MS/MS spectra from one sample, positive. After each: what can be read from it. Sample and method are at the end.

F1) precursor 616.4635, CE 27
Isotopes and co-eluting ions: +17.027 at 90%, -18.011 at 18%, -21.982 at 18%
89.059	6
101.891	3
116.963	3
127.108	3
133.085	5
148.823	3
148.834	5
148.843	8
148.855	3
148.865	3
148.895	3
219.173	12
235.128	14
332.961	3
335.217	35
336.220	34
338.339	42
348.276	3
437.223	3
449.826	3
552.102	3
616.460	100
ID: Ion formula C36H64NaO6+; adduct and structure open. What was isolated is the M+1 isotope of that ion. Retention time: 8.1 min.

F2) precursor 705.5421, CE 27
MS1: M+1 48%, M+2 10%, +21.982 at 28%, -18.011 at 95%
83.060	8	C4H7N2+
84.044	18	C4H6NO+
95.085	6	C7H11+
101.070	12	C4H9N2O+
102.054	12	C4H8NO2+
129.065	93	C5H9N2O2+
130.049	80	C5H8NO3+
133.100	6	C10H13+
135.116	8	C10H15+
147.076	100	C5H11N2O3+
149.132	11	C11H17+
161.131	7	C12H17+
163.147	7	C12H19+
243.209	21	C18H27+
259.204	7	C18H27O+
261.219	49	C18H29O+
279.230	25	C18H31O2+
296.256	15	C18H34NO2+
327.230	6	C22H31O2+
357.198	7
390.262	7	C23H36NO4+
407.288	16	C23H39N2O4+
ID: Ion formula probably C41H73N2O7+. Another ion of the same compound would help confirm this. (p = 0.84). Retention time: 8.1 min.

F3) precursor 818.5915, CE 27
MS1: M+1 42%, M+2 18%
86.096	4
184.072	100	C5H15NO4P+
635.460	7	C34H68O8P+
818.587	4	C44H85NO10P+ precursor
ID: Likely the lipid PC 36:2;O2 (C44H84NO10P, [M+H]+). (p = 0.81). Retention time: 8.1 min.

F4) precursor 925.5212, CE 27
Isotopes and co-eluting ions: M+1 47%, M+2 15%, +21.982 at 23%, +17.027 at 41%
81.069	5	C6H9+
95.085	4	C7H11+
337.271	100	C21H37O3+
ID: [M+H]+ of C45H82O15P2; probably DLCL 36:4, CCCCCC=CC=CCCCCCCCCC(=O)OCC(O)COP(=O)(O)OCC(O)COP(=O)(O)OCC(O)COC(=O)CCCCCCCCC=CC=CCCCCC or a near isomer. Likely class: Glycerophospholipids. (p = 0.74). Retention time: 8.1 min.
Chance of each structure for C45H82O15P2 [M+H]+: 0.40 DLCL 36:4, CCCCCC=CC=CCCCCCCCCC(=O)OCC(O)COP(=O)(O)OCC(O)COP(=O)(O)OCC(O)COC(=O)CCCCCCCCC=CC=CCCCCC | 0.60 something else

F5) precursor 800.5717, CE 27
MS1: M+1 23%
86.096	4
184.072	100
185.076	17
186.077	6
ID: Likely the lipid PC 36:4;O (C44H80NO9P, [M+H]+). What was isolated is the M+2 isotope of that ion. (p = 0.83). Retention time: 8.1 min.

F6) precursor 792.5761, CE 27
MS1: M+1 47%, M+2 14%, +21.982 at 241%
148.841	4
184.072	100	C5H15NO4P+
ID: A weak lead: PC 34:1;O2, C42H82NO10P, [M+H]+. This scan alone may not settle the call. (p = 0.66). Retention time: 8.1 min.

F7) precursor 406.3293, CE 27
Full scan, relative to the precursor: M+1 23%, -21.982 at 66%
360.321	100	C22H43NNaO+ loss of CH2O2
406.326	48	C23H45NNaO3+ precursor
ID: Ion formula probably C23H45NNaO3+. (p = 0.66). Retention time: 8.2 min.

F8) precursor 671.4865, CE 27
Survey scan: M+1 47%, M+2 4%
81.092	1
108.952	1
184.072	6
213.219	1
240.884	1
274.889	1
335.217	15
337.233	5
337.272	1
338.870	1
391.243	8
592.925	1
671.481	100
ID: Ranked ion formulas (unconfirmed): C39H68NaO7+ (score 0.35, explains 66%). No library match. Retention time: 8.2 min.

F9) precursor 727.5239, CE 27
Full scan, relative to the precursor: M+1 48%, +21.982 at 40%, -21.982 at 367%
89.915	2
95.083	1
108.089	2
153.045	1
191.106	1	C12H15O2+
197.131	2	C15H17+
224.069	2	C14H10NO2+
429.269	4	C23H38N2NaO4+
445.267	2	C25H37N2O5+
447.280	8	C23H40N2NaO5+
580.464	3
608.427	2
709.506	4	C41H70N2NaO6+ loss of H2O
710.493	6	C41H69NNaO7+ loss of NH3
727.518	100	C41H72N2NaO7+ precursor
ID: Ion formula probably C41H72N2NaO7+. (p = 0.66). Retention time: 8.2 min.
Chance of each structure for C41H72N2O7 [M+Na]+: 0.48 CCCCCC=CCC=CCCCCCCCC(=O)OC(C=CCCCCCCCC)CCCCCCC(=O)NCC(=O)NC(CO)C(=O)O | 0.52 something else

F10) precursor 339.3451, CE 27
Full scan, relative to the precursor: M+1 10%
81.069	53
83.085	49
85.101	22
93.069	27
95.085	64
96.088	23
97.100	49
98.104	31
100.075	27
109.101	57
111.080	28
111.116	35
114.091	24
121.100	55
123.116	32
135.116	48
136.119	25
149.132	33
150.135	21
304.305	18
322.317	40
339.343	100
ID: A weak lead: FA 22:1 amide, C22H43NO, [M+H]+. What was isolated is the M+1 isotope of that ion. (p = 0.91). Retention time: 8.2 min.

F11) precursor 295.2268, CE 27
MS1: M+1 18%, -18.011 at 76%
81.069	91	C6H9+
83.085	58	C6H11+
90.976	100
93.069	64	C7H9+
95.085	98	C7H11+
97.064	48	C6H9O+
97.101	48	C7H13+
105.069	45	C8H9+
107.085	92	C8H11+
109.100	66	C8H13+
111.080	40	C7H11O+
119.085	48	C9H11+
121.100	70	C9H13+
123.116	60	C9H15+
125.095	45	C8H13O+
133.100	60	C10H13+
135.116	45	C10H15+
147.116	71	C11H15+
151.111	65	C10H15O+
161.131	57	C12H17+
245.224	54
277.215	60	C18H29O2+ loss of H2O
ID: C18H31O3+; most likely C18H30O3 as [M+H]+. No structure assigned. (p = 0.79). Retention time: 8.2 min.

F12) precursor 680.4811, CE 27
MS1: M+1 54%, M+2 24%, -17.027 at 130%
84.044	3
101.070	3
129.065	12
130.049	13
130.069	3
147.075	13
215.177	5	C16H23+
251.199	4
405.900	4
439.201	6	C26H32O4P+
495.263	86	C30H40O4P+
495.304	5
551.325	100	C34H48O4P+
607.387	85	C38H56O4P+ loss of C4H11N
663.449	27	C42H64O4P+ loss of NH3
ID: [M+NH4]+ of C42H63O4P; probably Tris(2,4-di-tert-butylphenyl)phosphate, CC(C)(C)c1ccc(OP(=O)(Oc2ccc(C(C)(C)C)cc2C(C)(C)C)Oc2ccc(C(C)(C)C)cc2C(C)(C)C)c(C(C)(C)C)c1 or a near isomer. Likely class: Organic phosphoric acids and derivatives. (p = 0.73). Retention time: 8.2 min.
Chance of each structure for C42H63O4P [M+NH4]+: 0.34 Tris(2,4-di-tert-butylphenyl)phosphate, CC(C)(C)c1ccc(OP(=O)(Oc2ccc(C(C)(C)C)cc2C(C)(C)C)Oc2ccc(C(C)(C)C)cc2C(C)(C)C)c(C(C)(C)C)c1 | 0.04 tris(3,5-ditert-butylphenyl) phosphate, CC(C)(C)c1cc(OP(=O)(Oc2cc(C(C)(C)C)cc(C(C)(C)C)c2)Oc2cc(C(C)(C)C)cc(C(C)(C)C)c2)cc(C(C)(C)C)c1 | 0.62 something else

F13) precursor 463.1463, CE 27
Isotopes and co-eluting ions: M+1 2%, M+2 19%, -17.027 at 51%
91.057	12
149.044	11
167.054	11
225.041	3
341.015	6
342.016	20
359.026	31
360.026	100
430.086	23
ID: Likely siloxane background ion. (p = 0.95). Retention time: 8.2 min.

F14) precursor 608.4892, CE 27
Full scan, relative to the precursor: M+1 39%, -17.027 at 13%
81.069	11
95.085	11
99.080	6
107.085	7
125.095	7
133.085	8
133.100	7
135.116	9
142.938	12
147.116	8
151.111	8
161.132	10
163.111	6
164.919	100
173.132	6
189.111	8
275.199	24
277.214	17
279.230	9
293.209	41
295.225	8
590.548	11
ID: Low-mass fragments fit 173.132 C13H17+, 163.111 C11H15O+, 161.132 C12H17+, 151.111 C10H15O+, 147.116 C11H15+, 135.116 C10H15+, 133.100 C10H13+, 133.085 C6H13O3+, 125.095 C8H13O+, 107.085 C8H11+, 99.080 C6H11O+, 95.085 C7H11+, 81.069 C6H9+. Formula: undetermined. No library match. Retention time: 8.2 min.

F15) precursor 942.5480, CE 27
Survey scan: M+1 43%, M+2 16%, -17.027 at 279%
337.271	100	C21H37O3+
ID: Ion formula probably C45H86NO15P2+. Another ion of the same compound would help confirm this. (p = 0.89). Retention time: 8.2 min.

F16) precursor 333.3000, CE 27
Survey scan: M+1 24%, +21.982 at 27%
85.101	100	C6H13+
109.100	9	C8H13+
117.090	15	C6H13O2+
127.926	8
133.121	8	C7H17O2+
213.240	10
304.757	8
ID: Ion formula probably C19H41O4+. (p = 0.75). Retention time: 8.2 min.
Chance of each structure for C19H40O4 [M+H]+: 0.11 2-[2-[2-(2-propylheptoxy)propoxy]propoxy]propan-1-ol, CCCCCC(CCC)COC(C)COC(C)COC(C)CO | 0.05 3,3-bis(2,3-dimethylbutan-2-ylperoxy)heptane, CCCCC(CC)(OOC(C)(C)C(C)C)OOC(C)(C)C(C)C | 0.04 2,2-bis(2,3-dimethylbutan-2-ylperoxy)heptane, CCCCCC(C)(OOC(C)(C)C(C)C)OOC(C)(C)C(C)C | 0.80 something else

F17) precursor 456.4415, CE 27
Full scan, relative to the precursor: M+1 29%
85.028	6	C4H5O2+
200.200	46	C12H26NO+
218.210	2
228.230	6	C14H30NO+
233.152	3
255.230	4	C16H31O2+
283.261	37	C18H35O2+
456.438	100	C28H58NO3+ precursor
ID: Ion formula probably C28H58NO3+. This scan alone may not settle the call. (p = 0.86). Retention time: 8.2 min.
Chance of each structure for C28H57NO3 [M+H]+: 0.07 8-(4-hydroxybutylamino)octyl 2-hexyldecanoate, CCCCCCCCC(CCCCCC)C(=O)OCCCCCCCCNCCCCO | 0.04 6-(6-hydroxyhexylamino)hexyl 2-hexyldecanoate, CCCCCCCCC(CCCCCC)C(=O)OCCCCCCNCCCCCCO | 0.04 7-(5-hydroxypentylamino)heptyl 2-hexyldecanoate, CCCCCCCCC(CCCCCC)C(=O)OCCCCCCCNCCCCCO | 0.85 something else

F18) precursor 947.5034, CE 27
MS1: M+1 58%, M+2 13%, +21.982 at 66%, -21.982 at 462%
80.045	6
112.000	5
218.935	6
232.907	17
256.957	11	C3H8NaO8P2+
274.967	100	C3H10NaO9P2+
300.893	10
337.271	94	C21H37O3+
344.984	6
369.710	6
377.273	6
408.287	7
593.221	9	C24H44NaO11P2+
611.230	54
629.344	5
ID: [M+Na]+ of C45H82O15P2; a weak lead is CCCCCC=CCC=CCCCCCCCC(=O)OCC(O)COP(=O)(O)OCC(O)COP(=O)(O)OCC(O)COC(=O)CCCCCCCC=CCC=CCCCCC or something close to it. (p = 0.65). Retention time: 8.2 min.
Chance of each structure for C45H82O15P2 [M+Na]+: 0.65 CCCCCC=CCC=CCCCCCCCC(=O)OCC(O)COP(=O)(O)OCC(O)COP(=O)(O)OCC(O)COC(=O)CCCCCCCC=CCC=CCCCCC | 0.35 something else

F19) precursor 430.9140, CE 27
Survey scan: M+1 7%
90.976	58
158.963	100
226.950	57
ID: Probably not a sample metabolite as such: salt cluster ion, C6H6O12Na7+. (p = 0.84). Retention time: 8.2 min.

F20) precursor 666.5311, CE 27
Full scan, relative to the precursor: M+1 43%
80.984	9
81.069	17	C6H9+
89.059	9
95.085	13	C7H11+
109.101	11	C8H13+
121.100	11	C9H13+
133.100	12	C10H13+
135.116	15	C10H15+
149.132	14	C11H17+
159.125	9
163.147	9	C12H19+
164.919	25
222.878	16
245.811	10
259.203	13	C18H27O+
277.214	25	C18H29O2+
335.256	17	C21H35O3+
337.271	100	C21H37O3+
351.251	29	C21H35O4+
353.267	11	C21H37O4+
369.262	14	C21H37O5+
613.481	32	C39H65O5+ loss of 2 H2O + NH3
ID: Ion formula probably C39H72NO7+. (p = 0.84). Retention time: 8.2 min.
Chance of each structure for C39H68O7 [M+NH4]+: 0.16 Uvaricin, CCCCCCCCCCC(OC(C)=O)C1CCC(C2CCC(C(O)CCCCCCCCCCCCC3=CC(C)OC3=O)O2)O1 | 0.84 something else

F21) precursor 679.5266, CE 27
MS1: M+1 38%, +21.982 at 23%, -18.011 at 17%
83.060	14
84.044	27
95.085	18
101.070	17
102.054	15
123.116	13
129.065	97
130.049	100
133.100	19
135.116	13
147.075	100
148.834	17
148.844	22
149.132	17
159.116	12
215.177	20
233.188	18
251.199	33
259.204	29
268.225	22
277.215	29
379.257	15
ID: Low-mass fragments fit 159.116 C12H15+, 149.132 C11H17+, 147.075 C5H11N2O3+, 135.116 C10H15+, 133.100 C10H13+, 130.049 C5H8NO3+, 129.065 C5H9N2O2+, 123.116 C9H15+, 102.054 C4H8NO2+, 101.070 C4H9N2O+, 95.085 C7H11+, 84.044 C4H6NO+, 83.060 C4H7N2+. Commonly read as 84.044 (glutamate or glutamine fragment), though other structures fit. Formula: undetermined. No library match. Retention time: 8.2 min.

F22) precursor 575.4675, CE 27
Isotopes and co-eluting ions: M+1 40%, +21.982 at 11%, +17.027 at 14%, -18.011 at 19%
81.070	45	C6H9+
93.069	19	C7H9+
95.085	46	C7H11+
99.080	28	C6H11O+
107.085	21	C8H11+
109.100	35	C8H13+
121.100	25	C9H13+
123.116	28	C9H15+
133.100	26	C10H13+
135.116	30	C10H15+
149.131	30	C11H17+
151.111	26	C10H15O+
161.131	21	C12H17+
163.111	19	C11H15O+
179.141	19	C12H19O+
263.235	22	C18H31O+
277.214	100	C18H29O2+
295.224	45	C18H31O3+
457.365	21	C30H49O3+
461.359	32	C29H49O4+
539.443	20	C36H59O3+ loss of 2 H2O
557.454	55	C36H61O4+ loss of H2O
ID: Ion formula probably C36H63O5+. This scan alone may not settle the call. (p = 0.76). Retention time: 8.2 min.

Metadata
Source: Helicoverpa armigera
Acquired on: Thermo Fusion Tribrid Orbitrap
This injection: time: mid response (12-24 h); method: positive mode; material: whole larvae; treatment: artificial diet (control); medium: artificial diet; chromatography: Reversed phase; ACQUITY UPLC HSS T3 (100 x 2.1mm,1.8um)
Study: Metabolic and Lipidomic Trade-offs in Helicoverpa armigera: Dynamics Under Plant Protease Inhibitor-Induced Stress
